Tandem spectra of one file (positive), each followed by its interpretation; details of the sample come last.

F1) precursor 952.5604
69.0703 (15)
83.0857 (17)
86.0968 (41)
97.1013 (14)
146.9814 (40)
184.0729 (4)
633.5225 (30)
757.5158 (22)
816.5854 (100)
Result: By mass alone: 97.1013 C7H13+, 86.0968 C5H12N+, 83.0857 C6H11+, 69.0703 C5H9+. No formula scored well. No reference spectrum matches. Retention time: 696 s.

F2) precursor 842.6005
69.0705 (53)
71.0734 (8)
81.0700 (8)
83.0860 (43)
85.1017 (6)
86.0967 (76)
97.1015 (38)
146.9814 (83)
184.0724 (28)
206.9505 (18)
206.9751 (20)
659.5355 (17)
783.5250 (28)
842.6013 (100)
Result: Likely the lipid PC O-40:6 (C48H86NO7P, [M+Na]+). This ion alone may not settle the call. Estimated probability 0.76. Retention time: 695 s.
Assigned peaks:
- 69.0705 C5H9+
- 81.0700 C6H9+
- 83.0860 C6H11+
- 85.1017 C6H13+
- 86.0967 C5H12N+
- 97.1015 C7H13+
- 146.9814 C2H5NaO4P+
- 184.0724 C9H12O4+•
- 842.6013 precursor

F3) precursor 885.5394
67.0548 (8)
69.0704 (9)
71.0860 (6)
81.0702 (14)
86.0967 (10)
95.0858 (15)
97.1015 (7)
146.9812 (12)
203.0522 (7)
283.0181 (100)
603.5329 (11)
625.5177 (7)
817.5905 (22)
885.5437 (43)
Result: C45H83NaO13P+; most likely C45H83O13P as [M+Na]+. No structure assigned. A better scan would help confirm this. Estimated probability 0.76. Retention time: 695 s.
Assigned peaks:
- 67.0548 C5H7+
- 69.0704 C5H9+
- 71.0860 C5H11+
- 81.0702 C6H9+
- 95.0858 C7H11+
- 97.1015 C7H13+
- 146.9812 C2H5NaO4P+
- 203.0522 C6H12NaO6+
- 283.0181 C6H13NaO9P+
- 885.5437 precursor

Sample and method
Species: Homo sapiens
Instrument: Q-Exactive HF
Treatment: before mindfulness training (control)
Time: before training
Dataset: Metabolomic and lipidomic analysis of mindfulness treatment
